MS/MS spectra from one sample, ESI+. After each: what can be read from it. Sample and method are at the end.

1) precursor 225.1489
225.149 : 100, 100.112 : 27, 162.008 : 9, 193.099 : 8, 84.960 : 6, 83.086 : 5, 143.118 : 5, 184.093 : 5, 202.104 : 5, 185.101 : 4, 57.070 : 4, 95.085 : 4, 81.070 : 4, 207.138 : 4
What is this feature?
The ion is C13H21O3+. This scan alone may not settle the call. RT 4.2 min.

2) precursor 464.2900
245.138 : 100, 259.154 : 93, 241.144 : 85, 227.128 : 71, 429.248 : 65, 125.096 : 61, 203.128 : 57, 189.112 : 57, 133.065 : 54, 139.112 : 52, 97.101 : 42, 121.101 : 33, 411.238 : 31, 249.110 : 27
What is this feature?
Small ions: 97.101 C7H13+. No formula scored well. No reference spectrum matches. RT 4.2 min.

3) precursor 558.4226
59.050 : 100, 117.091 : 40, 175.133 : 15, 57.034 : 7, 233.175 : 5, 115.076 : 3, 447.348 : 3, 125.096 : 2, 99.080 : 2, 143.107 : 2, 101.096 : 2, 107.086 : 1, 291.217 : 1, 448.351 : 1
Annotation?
Likely PPG (9), CC(O)COC(C)COC(C)COC(C)COC(C)COC(C)COC(C)COC(C)COC(C)CO (C27H56O10, [M+NH4]+). Class: Organooxygen compounds. RT 4.2 min.
Fragment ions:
57.034 C3H5O+
59.050 C3H7O+
117.091 C6H13O2+
175.133 C9H19O3+
233.175 C12H25O4+
Chance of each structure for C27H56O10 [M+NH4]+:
PPG (9), CC(O)COC(C)COC(C)COC(C)COC(C)COC(C)COC(C)COC(C)COC(C)CO (0.90)
something else (0.10)

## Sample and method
Organism: Homo sapiens
Acquired on: Q Exactive
Preparation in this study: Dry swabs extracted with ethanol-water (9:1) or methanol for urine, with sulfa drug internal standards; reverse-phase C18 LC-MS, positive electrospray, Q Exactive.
Method: C18 positive ESI, Q Exactive
Clinical group: healthy
Material: arm skin
Extract: ethanol-water (9:1)
Study: Amerindians UrbanizationGradient
